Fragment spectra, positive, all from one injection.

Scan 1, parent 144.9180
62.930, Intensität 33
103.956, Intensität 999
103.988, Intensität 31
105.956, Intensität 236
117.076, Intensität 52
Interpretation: Likely inorganic or metal-containing ion. RT = 445 s

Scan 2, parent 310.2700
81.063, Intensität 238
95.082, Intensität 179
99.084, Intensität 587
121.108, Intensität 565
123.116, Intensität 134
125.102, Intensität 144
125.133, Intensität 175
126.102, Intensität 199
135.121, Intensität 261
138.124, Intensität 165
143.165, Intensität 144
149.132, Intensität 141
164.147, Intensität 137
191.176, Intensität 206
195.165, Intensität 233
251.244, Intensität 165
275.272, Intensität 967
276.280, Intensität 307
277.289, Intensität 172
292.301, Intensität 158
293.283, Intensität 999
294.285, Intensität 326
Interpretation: No confident formula. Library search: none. RT = 452 s

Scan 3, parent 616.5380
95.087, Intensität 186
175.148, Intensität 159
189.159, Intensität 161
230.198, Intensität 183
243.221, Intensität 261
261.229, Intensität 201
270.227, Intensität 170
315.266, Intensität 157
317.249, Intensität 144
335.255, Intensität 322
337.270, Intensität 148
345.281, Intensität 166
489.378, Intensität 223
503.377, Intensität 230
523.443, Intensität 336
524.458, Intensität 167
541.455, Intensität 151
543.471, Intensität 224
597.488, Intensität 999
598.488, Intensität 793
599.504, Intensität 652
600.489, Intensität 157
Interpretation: No confident formula. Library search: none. RT = 452 s

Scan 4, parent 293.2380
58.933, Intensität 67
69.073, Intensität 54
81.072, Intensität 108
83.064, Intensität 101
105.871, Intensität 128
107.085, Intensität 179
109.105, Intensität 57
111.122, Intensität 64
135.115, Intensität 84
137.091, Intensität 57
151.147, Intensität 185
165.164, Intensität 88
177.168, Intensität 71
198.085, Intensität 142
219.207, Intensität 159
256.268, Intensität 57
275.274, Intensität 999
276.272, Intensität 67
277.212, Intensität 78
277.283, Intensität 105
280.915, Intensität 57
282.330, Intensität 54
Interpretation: No confident formula. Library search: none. RT = 453 s

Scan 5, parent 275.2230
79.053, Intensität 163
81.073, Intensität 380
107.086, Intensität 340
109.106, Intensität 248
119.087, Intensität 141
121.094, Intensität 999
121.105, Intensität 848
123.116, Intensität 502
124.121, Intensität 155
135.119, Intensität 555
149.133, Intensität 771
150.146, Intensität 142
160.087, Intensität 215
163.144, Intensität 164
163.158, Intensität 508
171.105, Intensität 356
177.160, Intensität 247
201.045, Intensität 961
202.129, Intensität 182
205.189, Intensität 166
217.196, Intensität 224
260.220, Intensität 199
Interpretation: Fragments with one fitting formula: 160.087 C9H10N3+. No confident formula. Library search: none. RT = 454 s

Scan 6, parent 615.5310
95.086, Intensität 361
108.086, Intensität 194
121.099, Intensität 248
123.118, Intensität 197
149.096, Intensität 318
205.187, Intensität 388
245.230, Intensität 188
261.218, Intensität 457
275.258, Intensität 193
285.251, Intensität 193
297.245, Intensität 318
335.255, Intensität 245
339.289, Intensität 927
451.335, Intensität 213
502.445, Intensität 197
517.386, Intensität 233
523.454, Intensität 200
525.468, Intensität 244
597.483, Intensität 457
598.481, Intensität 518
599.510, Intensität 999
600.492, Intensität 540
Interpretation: Fragments with one fitting formula: 95.086 C7H11+. No confident formula. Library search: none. RT = 451 s

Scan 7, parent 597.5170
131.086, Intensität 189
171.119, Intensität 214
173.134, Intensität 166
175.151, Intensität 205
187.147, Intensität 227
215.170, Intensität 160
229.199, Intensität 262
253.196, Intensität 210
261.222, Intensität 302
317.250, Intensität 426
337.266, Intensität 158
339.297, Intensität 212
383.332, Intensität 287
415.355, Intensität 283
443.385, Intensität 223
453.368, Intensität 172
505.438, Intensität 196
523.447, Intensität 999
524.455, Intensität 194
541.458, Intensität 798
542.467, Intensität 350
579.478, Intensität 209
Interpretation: Fragments with one fitting formula: 173.134 C13H17+, 131.086 C10H11+. No confident formula. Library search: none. RT = 456 s

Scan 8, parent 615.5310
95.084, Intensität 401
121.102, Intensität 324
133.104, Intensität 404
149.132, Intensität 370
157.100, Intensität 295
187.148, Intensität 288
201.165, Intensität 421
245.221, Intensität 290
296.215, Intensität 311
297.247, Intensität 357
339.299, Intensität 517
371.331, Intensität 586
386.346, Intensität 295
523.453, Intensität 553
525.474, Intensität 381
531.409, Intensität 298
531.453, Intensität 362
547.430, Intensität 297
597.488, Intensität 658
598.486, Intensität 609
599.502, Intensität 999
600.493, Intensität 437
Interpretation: Fragments with one fitting formula: 149.132 C11H17+. No confident formula. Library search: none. RT = 451 s

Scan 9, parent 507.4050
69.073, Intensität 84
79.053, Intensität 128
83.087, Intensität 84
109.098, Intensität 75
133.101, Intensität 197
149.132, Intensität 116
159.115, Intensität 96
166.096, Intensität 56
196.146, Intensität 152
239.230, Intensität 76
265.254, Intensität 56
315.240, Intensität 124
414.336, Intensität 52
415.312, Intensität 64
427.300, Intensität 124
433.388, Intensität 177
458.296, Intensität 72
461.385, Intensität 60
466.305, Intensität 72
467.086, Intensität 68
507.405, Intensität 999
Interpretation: Tentative composition C31H55O5+. RT = 445 s

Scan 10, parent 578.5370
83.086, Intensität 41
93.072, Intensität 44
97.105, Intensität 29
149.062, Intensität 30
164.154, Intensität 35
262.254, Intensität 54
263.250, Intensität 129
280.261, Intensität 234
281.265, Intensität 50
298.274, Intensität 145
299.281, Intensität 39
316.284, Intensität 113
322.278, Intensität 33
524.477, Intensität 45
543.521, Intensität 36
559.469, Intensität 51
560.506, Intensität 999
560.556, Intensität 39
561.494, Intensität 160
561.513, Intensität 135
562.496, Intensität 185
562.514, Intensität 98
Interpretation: Candidate ion formulas, none certain: C37H69N3Na+ (37% of fragment height). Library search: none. RT = 446 s

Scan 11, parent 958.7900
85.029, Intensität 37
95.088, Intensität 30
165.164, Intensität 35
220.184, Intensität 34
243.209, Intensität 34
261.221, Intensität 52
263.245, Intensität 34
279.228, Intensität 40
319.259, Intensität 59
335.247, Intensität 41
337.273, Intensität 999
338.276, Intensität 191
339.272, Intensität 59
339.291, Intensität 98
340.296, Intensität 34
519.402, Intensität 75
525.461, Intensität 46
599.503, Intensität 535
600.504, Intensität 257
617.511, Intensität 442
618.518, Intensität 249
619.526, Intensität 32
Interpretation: Tentative composition C62H104NO6+. A better scan would help confirm this. RT = 445 s

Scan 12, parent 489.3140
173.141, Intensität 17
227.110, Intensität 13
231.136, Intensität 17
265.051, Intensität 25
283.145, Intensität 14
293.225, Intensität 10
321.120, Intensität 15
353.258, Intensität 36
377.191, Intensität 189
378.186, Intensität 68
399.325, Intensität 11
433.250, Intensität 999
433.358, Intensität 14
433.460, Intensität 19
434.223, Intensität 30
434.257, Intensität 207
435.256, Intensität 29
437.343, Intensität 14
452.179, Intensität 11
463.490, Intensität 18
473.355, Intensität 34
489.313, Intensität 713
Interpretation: Tentative composition C29H46O4P+. A better scan would help confirm this. RT = 445 s.
Fragment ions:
  489.313: precursor
  434.257: C25H39O4P+•
  433.250: C25H38O4P+ (C4H8 lost)

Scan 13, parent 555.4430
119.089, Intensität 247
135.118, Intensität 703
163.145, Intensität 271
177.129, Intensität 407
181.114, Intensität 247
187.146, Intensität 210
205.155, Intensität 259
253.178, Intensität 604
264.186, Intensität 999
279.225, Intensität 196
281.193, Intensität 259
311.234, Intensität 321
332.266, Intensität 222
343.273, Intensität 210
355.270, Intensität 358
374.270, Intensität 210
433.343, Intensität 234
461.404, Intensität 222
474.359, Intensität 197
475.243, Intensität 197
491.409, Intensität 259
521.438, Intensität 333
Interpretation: Tentative composition C36H59O4+. A better scan would help confirm this. RT = 446 s

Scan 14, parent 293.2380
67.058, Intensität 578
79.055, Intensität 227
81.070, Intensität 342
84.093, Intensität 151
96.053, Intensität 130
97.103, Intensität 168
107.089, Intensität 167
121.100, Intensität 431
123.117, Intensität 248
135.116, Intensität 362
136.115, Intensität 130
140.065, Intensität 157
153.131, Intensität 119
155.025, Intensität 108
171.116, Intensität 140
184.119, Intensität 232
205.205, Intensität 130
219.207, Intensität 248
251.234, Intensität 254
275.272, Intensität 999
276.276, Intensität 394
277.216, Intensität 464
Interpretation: Fragments with one fitting formula: 81.070 C6H9+, 79.055 C6H7+. No confident formula. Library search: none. RT = 454 s

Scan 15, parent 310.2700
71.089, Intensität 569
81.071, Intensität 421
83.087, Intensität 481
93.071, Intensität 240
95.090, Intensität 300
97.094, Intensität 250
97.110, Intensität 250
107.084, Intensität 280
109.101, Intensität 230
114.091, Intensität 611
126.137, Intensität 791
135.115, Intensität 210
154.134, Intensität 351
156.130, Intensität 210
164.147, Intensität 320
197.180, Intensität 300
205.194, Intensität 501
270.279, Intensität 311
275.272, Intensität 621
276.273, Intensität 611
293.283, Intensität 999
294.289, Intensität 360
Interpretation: Fragments with one fitting formula: 109.101 C8H13+. No confident formula. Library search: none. RT = 452 s

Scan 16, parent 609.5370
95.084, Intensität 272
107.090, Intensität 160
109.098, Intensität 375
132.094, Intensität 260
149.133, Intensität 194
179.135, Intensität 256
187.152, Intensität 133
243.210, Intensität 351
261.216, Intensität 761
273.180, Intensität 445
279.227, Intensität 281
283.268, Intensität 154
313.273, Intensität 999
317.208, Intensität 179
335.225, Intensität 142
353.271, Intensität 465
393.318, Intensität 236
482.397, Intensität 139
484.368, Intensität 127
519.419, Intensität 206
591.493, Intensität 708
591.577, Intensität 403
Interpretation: Fragments with one fitting formula: 149.133 C11H17+. No confident formula. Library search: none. RT = 454 s

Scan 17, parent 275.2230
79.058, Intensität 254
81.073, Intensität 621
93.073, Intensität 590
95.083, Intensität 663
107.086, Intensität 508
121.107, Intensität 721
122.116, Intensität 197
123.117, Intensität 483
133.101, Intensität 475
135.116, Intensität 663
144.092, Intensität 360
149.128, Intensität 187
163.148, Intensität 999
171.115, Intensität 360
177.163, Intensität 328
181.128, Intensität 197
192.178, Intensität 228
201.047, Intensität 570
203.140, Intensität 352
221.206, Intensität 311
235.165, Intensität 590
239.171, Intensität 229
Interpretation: No confident formula. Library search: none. RT = 455 s

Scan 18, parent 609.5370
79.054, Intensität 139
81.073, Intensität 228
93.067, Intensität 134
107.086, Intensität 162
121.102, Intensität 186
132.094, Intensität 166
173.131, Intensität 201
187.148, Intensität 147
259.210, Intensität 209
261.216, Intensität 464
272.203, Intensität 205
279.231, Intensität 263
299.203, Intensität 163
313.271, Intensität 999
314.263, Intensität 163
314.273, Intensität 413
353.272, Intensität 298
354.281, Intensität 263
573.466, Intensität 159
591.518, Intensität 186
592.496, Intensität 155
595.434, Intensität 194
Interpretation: Fragments with one fitting formula: 121.102 C9H13+, 107.086 C8H11+, 79.054 C6H7+. No confident formula. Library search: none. RT = 455 s

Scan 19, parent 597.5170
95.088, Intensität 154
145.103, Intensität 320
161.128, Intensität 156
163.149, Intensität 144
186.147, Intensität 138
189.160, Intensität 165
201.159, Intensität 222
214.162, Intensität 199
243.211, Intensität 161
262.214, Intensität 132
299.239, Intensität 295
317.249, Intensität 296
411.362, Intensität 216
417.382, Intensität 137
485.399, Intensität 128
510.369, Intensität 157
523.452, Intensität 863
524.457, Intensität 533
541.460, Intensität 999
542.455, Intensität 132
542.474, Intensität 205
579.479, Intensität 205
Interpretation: No confident formula. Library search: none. RT = 457 s

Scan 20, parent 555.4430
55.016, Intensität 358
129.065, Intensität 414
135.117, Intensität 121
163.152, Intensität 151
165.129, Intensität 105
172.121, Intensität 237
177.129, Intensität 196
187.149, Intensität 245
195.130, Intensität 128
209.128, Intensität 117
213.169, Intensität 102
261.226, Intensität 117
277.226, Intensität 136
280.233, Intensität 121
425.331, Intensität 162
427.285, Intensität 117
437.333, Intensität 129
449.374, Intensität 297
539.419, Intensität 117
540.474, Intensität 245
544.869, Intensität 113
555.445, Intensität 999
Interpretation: Tentative composition C36H59O4+. A better scan would help confirm this. RT = 445 s

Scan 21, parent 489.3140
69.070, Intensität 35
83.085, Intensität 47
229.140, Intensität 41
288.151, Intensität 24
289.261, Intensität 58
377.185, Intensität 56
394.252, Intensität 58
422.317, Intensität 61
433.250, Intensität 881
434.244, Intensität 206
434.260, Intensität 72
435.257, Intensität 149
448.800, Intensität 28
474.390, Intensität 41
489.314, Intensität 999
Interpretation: Tentative composition C29H46O4P+. A better scan would help confirm this. RT = 446 s.
Fragment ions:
  489.314: precursor
  433.250: C25H38O4P+ (C4H8 lost)
  83.085: C6H11+
  69.070: C5H9+

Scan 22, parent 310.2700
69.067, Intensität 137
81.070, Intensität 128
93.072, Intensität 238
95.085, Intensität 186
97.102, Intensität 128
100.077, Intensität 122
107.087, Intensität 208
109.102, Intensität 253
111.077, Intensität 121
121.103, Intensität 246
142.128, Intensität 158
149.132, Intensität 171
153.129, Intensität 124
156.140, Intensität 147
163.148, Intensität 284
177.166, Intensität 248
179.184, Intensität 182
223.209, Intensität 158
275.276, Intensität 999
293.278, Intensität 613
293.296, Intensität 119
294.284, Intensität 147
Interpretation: Fragments with one fitting formula: 109.102 C8H13+, 97.102 C7H13+, 95.085 C7H11+, 81.070 C6H9+. No confident formula. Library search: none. RT = 453 s

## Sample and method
Organism or sample type: Lecanicillium psalliotae
Instrument: Xevo TQ MS
Study design: Pure cultures of the hyperparasitic fungus Lecanicillium psalliotae were grown on different solid substrates (oats, brown rice, white rice, coffee) to compare their metabolite profiles. Runs include blanks and a pooled QC.
Sample metadata: strain: H35; medium: brown rice
Dataset: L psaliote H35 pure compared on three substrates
